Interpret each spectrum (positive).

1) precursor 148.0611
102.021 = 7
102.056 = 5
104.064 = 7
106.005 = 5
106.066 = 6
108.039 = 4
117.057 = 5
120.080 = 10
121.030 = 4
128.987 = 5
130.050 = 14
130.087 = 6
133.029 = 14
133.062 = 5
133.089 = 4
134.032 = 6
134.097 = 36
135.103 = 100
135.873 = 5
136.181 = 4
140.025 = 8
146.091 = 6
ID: Best ion formula, uncertain: C5H10NO4+. This scan alone may not settle the call. Some main peaks are unassigned, so the spectrum may be mixed. Observed at 0.3 min.

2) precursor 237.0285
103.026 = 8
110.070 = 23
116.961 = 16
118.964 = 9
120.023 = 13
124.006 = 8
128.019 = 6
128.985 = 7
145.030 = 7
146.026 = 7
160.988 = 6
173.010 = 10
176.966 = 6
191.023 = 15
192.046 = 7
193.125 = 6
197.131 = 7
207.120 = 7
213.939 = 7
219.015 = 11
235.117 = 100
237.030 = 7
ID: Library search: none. Formula: undetermined. Neutral losses: H2O to 219.015, CH2O2 to 191.023. Observed at 0.4 min.

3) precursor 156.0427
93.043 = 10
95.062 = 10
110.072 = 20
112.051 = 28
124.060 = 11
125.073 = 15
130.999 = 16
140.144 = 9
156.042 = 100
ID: Best ion formula, uncertain: C5H11KNO2+. Another ion of the same compound would help confirm this. Observed at 0.3 min.

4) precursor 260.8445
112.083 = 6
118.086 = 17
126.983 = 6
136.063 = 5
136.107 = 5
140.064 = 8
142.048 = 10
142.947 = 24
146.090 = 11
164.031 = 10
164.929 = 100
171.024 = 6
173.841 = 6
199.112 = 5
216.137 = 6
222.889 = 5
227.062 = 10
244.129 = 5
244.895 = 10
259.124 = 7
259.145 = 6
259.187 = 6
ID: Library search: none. Formula: undetermined. Observed at 0.3 min.

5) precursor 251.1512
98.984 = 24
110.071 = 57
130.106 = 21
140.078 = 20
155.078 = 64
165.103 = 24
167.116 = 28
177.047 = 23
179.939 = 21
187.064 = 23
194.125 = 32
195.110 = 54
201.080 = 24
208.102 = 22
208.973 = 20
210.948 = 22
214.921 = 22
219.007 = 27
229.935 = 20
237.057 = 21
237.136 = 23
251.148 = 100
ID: Ion formula C12H19N4O2+; adduct and structure open. This scan alone may not settle the call. Some main peaks are unassigned, so the spectrum may be mixed. Observed at 0.5 min.

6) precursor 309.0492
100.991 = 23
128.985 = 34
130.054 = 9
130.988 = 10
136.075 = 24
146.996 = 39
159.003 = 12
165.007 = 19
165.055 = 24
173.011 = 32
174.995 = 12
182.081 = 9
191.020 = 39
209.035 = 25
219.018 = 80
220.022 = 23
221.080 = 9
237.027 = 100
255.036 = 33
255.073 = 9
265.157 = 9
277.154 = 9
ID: Likely metal adduct ion. Confidence 0.73. Observed at 0.4 min.

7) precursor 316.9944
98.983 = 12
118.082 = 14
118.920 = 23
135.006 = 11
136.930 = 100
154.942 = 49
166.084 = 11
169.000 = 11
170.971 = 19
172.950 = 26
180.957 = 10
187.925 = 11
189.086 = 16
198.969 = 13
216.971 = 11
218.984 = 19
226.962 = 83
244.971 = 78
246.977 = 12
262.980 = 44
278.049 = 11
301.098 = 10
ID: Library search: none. Formula: undetermined. Neutral losses: C6H10O5 to 154.942, C6H12O6 to 136.930. Observed at 0.3 min.

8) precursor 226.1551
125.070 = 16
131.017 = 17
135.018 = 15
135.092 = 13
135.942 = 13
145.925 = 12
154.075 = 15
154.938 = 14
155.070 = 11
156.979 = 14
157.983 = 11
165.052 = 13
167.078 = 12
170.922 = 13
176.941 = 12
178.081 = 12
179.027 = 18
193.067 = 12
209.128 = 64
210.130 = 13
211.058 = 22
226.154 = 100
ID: Ion formula C11H20N3O2+; adduct and structure open. This scan alone may not settle the call. Some main peaks are unassigned, so the spectrum may be mixed. Observed at 0.5 min.

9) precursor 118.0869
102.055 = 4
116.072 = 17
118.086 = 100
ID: Best ion formula, uncertain: C5H12NO2+. Observed at 0.3 min.

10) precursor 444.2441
115.087 = 7 C5H11N2O+
130.049 = 11 C5H8NO3+
147.076 = 20 C5H11N2O3+
148.080 = 17
169.135 = 9 C9H17N2O+
173.126 = 11
213.096 = 7
214.154 = 9 C10H20N3O2+
221.877 = 7
231.110 = 9
243.287 = 7
244.128 = 100 C10H18N3O4+
245.130 = 18
246.119 = 11 C8H16N5O4+
272.913 = 7
294.989 = 7
297.188 = 8 C13H29O7+
355.145 = 7
372.153 = 7 C14H22N5O7+ (C5H12 lost)
378.945 = 8
430.912 = 7
444.249 = 11 C19H34N5O7+ (precursor)
ID: Best ion formula, uncertain: C19H34N5O7+. This spectrum alone may not be enough to confirm it. Confidence 0.52. Observed at 1.3 min.

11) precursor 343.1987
100.968 = 11
127.086 = 10 C6H11N2O+
143.081 = 10 C6H11N2O2+
147.074 = 10 C5H11N2O3+
155.081 = 11 C7H11N2O2+
174.998 = 10
183.052 = 11
185.156 = 9
187.107 = 100 C8H15N2O3+
188.114 = 11
195.072 = 10 C4H11N4O5+
229.075 = 10
244.128 = 36 C10H18N3O4+ (C5H9NO lost)
254.153 = 11
261.952 = 9
289.061 = 11
290.850 = 12
323.222 = 11
333.688 = 9
341.136 = 10
341.200 = 16
343.198 = 34 C15H27N4O5+ (precursor)
ID: Best ion formula, uncertain: C15H27N4O5+. This scan alone may not settle the call. Confidence 0.68. Observed at 0.8 min.
Ranked candidates for C15H26N4O5 [M+H]+: CC(NC(=O)C1CCCN1C(=O)CNC(=O)C(N)C(C)C)C(=O)O (in silico) 0.14 | none of these 0.86

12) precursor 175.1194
112.088 = 5 C5H10N3+ (CH5NO2 lost)
113.095 = 4
116.071 = 10 C5H10NO2+ (CH5N3 lost)
117.053 = 2
118.923 = 7
120.012 = 4
128.073 = 6
130.098 = 12 C5H12N3O+ (CH3NO lost)
142.066 = 6
156.885 = 3
157.104 = 4
158.093 = 18 C6H12N3O2+ (NH3 lost)
159.091 = 5
173.045 = 3
173.071 = 5
173.092 = 6
175.120 = 100 C6H15N4O2+ (precursor)
ID: [M+H]+ of C6H14N4O2; a weak lead is Arginine, NC(N)=NCCCC(N)C(=O)O or something close to it. Likely class: Carboxylic acids and derivatives. Confidence 0.60. Observed at 0.3 min.
Ranked candidates for C6H14N4O2 [M+H]+: Arginine, NC(N)=NCCCC(N)C(=O)O 0.39 | none of these 0.61

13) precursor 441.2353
116.074 = 50
141.102 = 16 C7H13N2O+
153.989 = 14 C4N3O4+
169.131 = 36
170.130 = 15
181.097 = 14 C9H13N2O2+
197.132 = 22 C15H17+
201.128 = 14 C14H17O+
227.105 = 76
228.110 = 18
229.118 = 25 C10H17N2O4+
232.104 = 15
244.128 = 16 C10H18N3O4+
245.107 = 42 C5H17N4O7+
246.115 = 13
248.972 = 16
265.945 = 14
308.152 = 16
326.169 = 36 C15H24N3O5+
348.983 = 14
414.849 = 17
441.232 = 100 C20H33N4O7+ (precursor)
ID: Ion C20H33N4O7+, likely [M+H]+ of C20H32N4O7; structure open. This scan alone may not settle the call. Confidence 0.90. Observed at 1.4 min.
Ranked candidates for C20H32N4O7 [M+H]+: CC(C)C(NC(=O)C1CCCN1)C(=O)NC(CCC(=O)O)C(=O)N1CCCC1C(=O)O (in silico) 0.12 | none of these 0.88

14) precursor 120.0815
91.057 = 9
93.069 = 9 C7H9+ (HCN lost)
93.118 = 6
102.048 = 11
102.927 = 12
102.946 = 13
103.055 = 89 C8H7+ (NH3 lost)
104.058 = 10
106.062 = 9
107.079 = 12
118.069 = 11
118.088 = 14
120.081 = 100 C8H10N+ (precursor)
ID: Ion formula C8H10N+; adduct and structure open. This scan alone may not settle the call. Confidence 0.98. Observed at 0.6 min.

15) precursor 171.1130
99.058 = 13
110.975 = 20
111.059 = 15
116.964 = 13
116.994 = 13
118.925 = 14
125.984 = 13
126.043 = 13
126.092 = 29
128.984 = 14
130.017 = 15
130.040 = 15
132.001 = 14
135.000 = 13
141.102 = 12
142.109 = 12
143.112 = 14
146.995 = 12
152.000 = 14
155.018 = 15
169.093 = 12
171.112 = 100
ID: Best ion formula, uncertain: C8H15N2O2+. Some main peaks are unassigned, so the spectrum may be mixed. Observed at 1.4 min.

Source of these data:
Sample origin: Streptococcus vestibularis
MS platform: maXis
Material: biofilm extract
Data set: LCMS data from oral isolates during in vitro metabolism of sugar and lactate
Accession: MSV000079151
